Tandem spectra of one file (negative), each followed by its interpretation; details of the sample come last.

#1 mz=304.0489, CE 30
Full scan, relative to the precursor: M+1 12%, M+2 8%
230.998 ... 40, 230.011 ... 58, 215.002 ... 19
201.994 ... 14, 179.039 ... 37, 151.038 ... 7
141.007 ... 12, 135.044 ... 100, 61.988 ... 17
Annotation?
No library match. Tentative formulas, best first: C11H14NO7S- 0.59; C13H11N3O4P- 0.15. If C11H14NO7S-: main product ions: 230.998 C8H7O6S-, 230.011 C8H8NO5S-, 215.002 C8H7O5S-, 179.039 C6H11O4S-, 135.044 C8H7O2-. Elutes at 3.5 min.

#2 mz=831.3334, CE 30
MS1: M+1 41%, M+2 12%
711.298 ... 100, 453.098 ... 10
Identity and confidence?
Ion formula probably C38H55O20-. This scan alone may not settle the call. Some main peaks are unassigned, so the spectrum may be mixed. Elutes at 3.5 min.

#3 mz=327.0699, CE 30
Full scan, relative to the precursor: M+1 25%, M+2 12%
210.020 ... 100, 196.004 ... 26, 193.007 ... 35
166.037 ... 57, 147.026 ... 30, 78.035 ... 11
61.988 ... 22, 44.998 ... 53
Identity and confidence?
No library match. Tentative formulas, best first: C14H14F2N2O3P- 0.46. Elutes at 3.4 min.

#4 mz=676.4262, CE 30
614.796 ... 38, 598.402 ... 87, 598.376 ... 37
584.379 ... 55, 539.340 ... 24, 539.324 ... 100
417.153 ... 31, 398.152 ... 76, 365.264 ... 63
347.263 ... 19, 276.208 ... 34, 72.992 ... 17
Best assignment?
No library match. Formula: undetermined. Neutral losses: C6H6 to 598.376. Small ions: 72.992 C2HO3-. The spectrum may be mixed. Elutes at 3.5 min.

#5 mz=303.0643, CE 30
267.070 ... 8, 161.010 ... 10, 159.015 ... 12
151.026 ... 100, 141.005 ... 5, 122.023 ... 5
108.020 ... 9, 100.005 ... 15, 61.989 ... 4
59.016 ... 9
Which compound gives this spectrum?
Ion formula probably C11H15N2O6S-. This ion alone may not settle the call. Estimated probability 0.51. The spectrum may be mixed. Elutes at 3.4 min.
Assigned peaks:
- 151.026 = C4H7O6- (loss of C7H8N2S)

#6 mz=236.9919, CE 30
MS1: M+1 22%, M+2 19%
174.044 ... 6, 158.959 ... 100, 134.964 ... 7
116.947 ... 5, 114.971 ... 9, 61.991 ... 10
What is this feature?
Likely inorganic or metal-containing ion. Estimated probability 0.80. Elutes at 3.3 min.

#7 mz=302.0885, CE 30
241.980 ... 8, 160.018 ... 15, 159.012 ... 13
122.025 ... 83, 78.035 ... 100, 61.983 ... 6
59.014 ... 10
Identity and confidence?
Ion formula probably C12H16NO8-. Estimated probability 0.65. The spectrum may be mixed. Elutes at 3.4 min.
Chance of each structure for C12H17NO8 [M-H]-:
- O=C(OC(O)C(O)C(O)C(O)C(O)CO)c1cccnc1 0.43
- none of these 0.57
Assigned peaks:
- 122.025 = C6H4NO2- (loss of C6H12O6)
- 78.035 = C5H4N-
- 59.014 = C2H3O2-

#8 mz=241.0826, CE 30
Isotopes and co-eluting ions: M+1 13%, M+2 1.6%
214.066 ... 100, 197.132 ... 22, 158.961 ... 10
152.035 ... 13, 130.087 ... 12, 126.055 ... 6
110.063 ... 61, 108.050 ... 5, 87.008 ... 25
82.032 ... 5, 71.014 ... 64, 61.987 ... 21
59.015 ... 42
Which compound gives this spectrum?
Ion formula probably C10H13N2O5-. Some main peaks are unassigned, so the spectrum may be mixed. Elutes at 3.5 min.

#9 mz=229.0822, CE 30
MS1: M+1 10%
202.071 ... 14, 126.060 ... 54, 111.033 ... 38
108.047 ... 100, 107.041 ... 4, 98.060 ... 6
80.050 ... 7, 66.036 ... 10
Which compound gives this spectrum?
Ion formula probably C9H13N2O5-. Estimated probability 0.51. Elutes at 3.5 min.
Assigned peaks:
- 202.071 = C8H12NO5- (loss of HCN)
- 108.047 = C6H6NO- (loss of C3H7NO4)
- 98.060 = C5H8NO- (loss of C4H5NO4)
- 80.050 = C5H6N- (loss of C4H7NO5)
- 66.036 = C4H4N- (loss of C5H9NO5)

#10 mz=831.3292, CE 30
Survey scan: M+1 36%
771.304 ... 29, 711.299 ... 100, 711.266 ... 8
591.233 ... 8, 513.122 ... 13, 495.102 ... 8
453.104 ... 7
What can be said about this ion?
Ion formula probably C38H55O20-. This scan alone may not settle the call. Some main peaks are unassigned, so the spectrum may be mixed. Elutes at 3.4 min.

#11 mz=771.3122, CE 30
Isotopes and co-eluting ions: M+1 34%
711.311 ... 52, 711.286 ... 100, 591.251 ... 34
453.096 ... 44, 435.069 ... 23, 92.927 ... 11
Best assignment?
Ion formula probably C36H51O18-. This ion alone may not settle the call. Estimated probability 0.68. Elutes at 3.5 min.
Assigned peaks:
- 711.286 = C34H47O16- (loss of C2H4O2)
- 591.251 = C23H43O17- (loss of C13H8O)

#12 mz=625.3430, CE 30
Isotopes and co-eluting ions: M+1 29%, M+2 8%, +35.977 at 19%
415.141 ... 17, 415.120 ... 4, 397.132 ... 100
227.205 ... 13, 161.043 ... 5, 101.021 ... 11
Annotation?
Ion formula probably C29H53O14-. This scan alone may not settle the call. Estimated probability 0.69. Elutes at 3.5 min.
Assigned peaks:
- 415.141 = C15H27O13-
- 397.132 = C15H25O12-

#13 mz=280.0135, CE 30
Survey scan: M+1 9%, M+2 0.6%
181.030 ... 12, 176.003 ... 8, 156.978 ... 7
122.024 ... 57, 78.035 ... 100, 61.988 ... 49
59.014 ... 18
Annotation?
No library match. Tentative formulas, best first: C8H12NO6P2- 0.81. If C8H12NO6P2-: assigned ions: 122.024 C6H4NO2-, 78.035 C5H4N-, 59.014 C2H3O2-. Elutes at 3.4 min.

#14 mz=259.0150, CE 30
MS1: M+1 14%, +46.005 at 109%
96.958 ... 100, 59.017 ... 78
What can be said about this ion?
The ion is C6H11O9S-. This scan alone may not settle the call. Some main peaks are unassigned, so the spectrum may be mixed. Elutes at 3.4 min.

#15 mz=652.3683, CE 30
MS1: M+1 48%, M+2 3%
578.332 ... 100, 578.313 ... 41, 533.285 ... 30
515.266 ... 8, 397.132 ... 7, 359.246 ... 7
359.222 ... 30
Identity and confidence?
Ion formula probably C34H54NO11-. Estimated probability 0.57. Elutes at 3.6 min.
Assigned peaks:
- 578.332 = C31H48NO9- (loss of C3H6O2)
- 359.222 = C22H31O4-

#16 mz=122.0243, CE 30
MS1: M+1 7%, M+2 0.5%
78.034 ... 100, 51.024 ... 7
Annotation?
[M-H]- of C6H5NO2; best candidate, uncertain: nicotinic acid, O=C(O)c1cccnc1. Estimated probability 0.52. Elutes at 3.4 min.
Chance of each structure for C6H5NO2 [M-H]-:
- nicotinic acid, O=C(O)c1cccnc1 0.52
- Isonicotinic acid, O=C(O)c1ccncc1 0.16
- 5-cyanopent-2-ynoic acid, N#CCCC#CC(=O)O 0.05
- none of these 0.27
Assigned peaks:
- 78.034 = C5H4N- (loss of CO2)
- 51.024 = C4H3- (loss of C2HNO2)

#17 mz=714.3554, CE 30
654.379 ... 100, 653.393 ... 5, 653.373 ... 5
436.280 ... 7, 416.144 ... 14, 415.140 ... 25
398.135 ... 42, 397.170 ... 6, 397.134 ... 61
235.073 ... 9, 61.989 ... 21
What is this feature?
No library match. Tentative formulas, best first: C35H57NO12P- 0.15; C42H53NO7P- 0.14. The spectrum may be mixed. Elutes at 3.4 min.

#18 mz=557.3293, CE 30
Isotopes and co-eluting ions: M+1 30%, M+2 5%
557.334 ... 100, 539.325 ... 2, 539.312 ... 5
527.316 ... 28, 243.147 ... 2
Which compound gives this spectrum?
C25H45N6O8-; most likely C25H46N6O8 as [M-H]-. No structure assigned. This scan alone may not settle the call. Estimated probability 0.75. Elutes at 3.7 min.
Assigned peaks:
- 557.334 = C25H45N6O8- precursor
- 527.316 = C24H43N6O7- (loss of CH2O)
- 243.147 = C10H19N4O3-

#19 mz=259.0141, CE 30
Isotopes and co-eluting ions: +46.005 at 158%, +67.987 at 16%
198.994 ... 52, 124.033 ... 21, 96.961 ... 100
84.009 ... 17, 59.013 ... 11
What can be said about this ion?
The ion is C6H11O9S-. This scan alone may not settle the call. Estimated probability 0.97. Elutes at 3.3 min.
Assigned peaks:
- 96.961 = HO4S- (loss of C6H10O5)
- 59.013 = C2H3O2-

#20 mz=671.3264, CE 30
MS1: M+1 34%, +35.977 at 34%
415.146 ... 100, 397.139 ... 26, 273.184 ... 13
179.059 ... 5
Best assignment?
Ion formula probably C33H51O14-. Elutes at 3.4 min.
Assigned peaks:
- 415.146 = C15H27O13-
- 273.184 = C18H25O2-

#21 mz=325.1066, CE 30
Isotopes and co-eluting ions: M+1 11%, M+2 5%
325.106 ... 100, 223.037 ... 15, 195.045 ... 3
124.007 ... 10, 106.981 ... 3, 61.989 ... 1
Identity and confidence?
[M-H]- of C11H22N2O7S, probably CC(C)(CO)C(O)C(=O)NCCC(=O)NCCS(=O)(=O)O. Estimated probability 0.78. Elutes at 3.4 min.
Chance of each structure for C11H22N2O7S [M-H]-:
- CC(C)(CO)C(O)C(=O)NCCC(=O)NCCS(=O)(=O)O 0.78
- none of these 0.22
Assigned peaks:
- 325.106 = C11H21N2O7S- precursor
- 223.037 = C6H11N2O5S- from *C(=O)NCCC(=O)NCCS(=O)(=O)O
- 195.045 = C5H11N2O4S- from *NCCC(=O)NCCS(=O)(=O)O
- 124.007 = C2H6NO3S- taurine
- 106.981 = C2H3O3S-

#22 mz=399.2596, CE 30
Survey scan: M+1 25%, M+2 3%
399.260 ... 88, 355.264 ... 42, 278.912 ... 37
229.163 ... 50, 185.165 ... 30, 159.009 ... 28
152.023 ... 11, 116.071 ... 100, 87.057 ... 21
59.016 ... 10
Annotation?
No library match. Formula: undetermined. Small ions: 116.071 C5H10NO2-, 87.057 C3H7N2O-. Elutes at 3.4 min.

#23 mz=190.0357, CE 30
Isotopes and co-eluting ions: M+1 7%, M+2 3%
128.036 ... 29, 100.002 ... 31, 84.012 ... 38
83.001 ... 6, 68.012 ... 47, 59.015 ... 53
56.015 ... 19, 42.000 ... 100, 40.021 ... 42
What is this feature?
C6H8NO6-; most likely C6H9NO6 as [M-H]-. No structure assigned. Estimated probability 0.84. Elutes at 3.3 min.
Chance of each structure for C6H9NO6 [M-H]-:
- 3-hydroxy-2-[(2-methoxy-2-oxoacetyl)amino]propanoic acid, COC(=O)C(=O)NC(CO)C(=O)O 0.13
- Nitrilotriacetic acid, O=C(O)CN(CC(=O)O)CC(=O)O 0.03
- none of these 0.84
Assigned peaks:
- 128.036 = C5H6NO3- (loss of CH2O3)
- 59.015 = C2H3O2- (loss of C4H5NO4)
- 56.015 = C2H2NO- (loss of C4H6O5)
- 42.000 = CNO- (loss of C5H8O5)

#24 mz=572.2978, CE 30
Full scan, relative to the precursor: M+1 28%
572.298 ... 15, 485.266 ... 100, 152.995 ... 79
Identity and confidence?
A weak lead: LPS 22:4, C28H48NO9P, [M-H]-. Estimated probability 0.55. Elutes at 3.7 min.
Assigned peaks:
- 572.298 = C28H47NO9P- precursor
- 485.266 = C25H42O7P- (loss of C3H5NO2)
- 152.995 = C3H6O5P-

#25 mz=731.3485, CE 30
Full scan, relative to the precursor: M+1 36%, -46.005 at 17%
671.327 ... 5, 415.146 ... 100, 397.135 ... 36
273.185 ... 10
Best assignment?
Ion formula probably C35H55O16-. Estimated probability 0.65. Elutes at 3.4 min.
Assigned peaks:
- 671.327 = C33H51O14- (loss of C2H4O2)
- 415.146 = C15H27O13-
- 397.135 = C15H25O12-
- 273.185 = C18H25O2-

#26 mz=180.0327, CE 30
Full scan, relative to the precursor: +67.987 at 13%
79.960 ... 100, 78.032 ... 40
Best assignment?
Ion formula probably C5H10NO4S-. This scan alone may not settle the call. Some main peaks are unassigned, so the spectrum may be mixed. Elutes at 3.4 min.

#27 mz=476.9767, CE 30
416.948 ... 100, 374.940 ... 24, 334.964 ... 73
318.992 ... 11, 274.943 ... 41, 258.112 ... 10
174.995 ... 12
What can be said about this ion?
Likely inorganic or metal-containing ion. Estimated probability 0.80. Elutes at 3.3 min.

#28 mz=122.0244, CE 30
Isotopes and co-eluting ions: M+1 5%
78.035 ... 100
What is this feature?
[M-H]- of C6H5NO2; best candidate, uncertain: nicotinic acid, O=C(O)c1cccnc1. Estimated probability 0.52. Elutes at 3.4 min.
Chance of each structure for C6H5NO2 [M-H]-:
- nicotinic acid, O=C(O)c1cccnc1 0.52
- Isonicotinic acid, O=C(O)c1ccncc1 0.16
- 5-cyanopent-2-ynoic acid, N#CCCC#CC(=O)O 0.05
- none of these 0.27
Assigned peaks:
- 78.035 = C5H4N- (loss of CO2)

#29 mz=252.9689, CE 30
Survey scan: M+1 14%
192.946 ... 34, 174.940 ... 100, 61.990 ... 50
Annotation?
Likely inorganic or metal-containing ion. Estimated probability 0.80. Elutes at 3.4 min.

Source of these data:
MS platform: ABI Sciex 6600 TripleTOF
Study design: Two symbiotic corals, the stony coral Galaxea fascicularis and the soft coral Clavularia inflata, were exposed to acute heat stress (33 °C for 72 h) or kept at 27 °C. Whole holobiont metabolomes were compared to identify lineage-specific thermal responses.
Run type: pooled QC
Method: HILIC, negative mode
Sample: material: Holobiont; chromatography: HILIC; ACQUITY UPLC BEH Amide (100 x 2.1mm,1.7um); sample source: holobiont
Dataset: Lineage-Specific Thermal Tolerance Mechanisms in Stony and Soft Corals: Insights from Photophysiology and Metabolomics
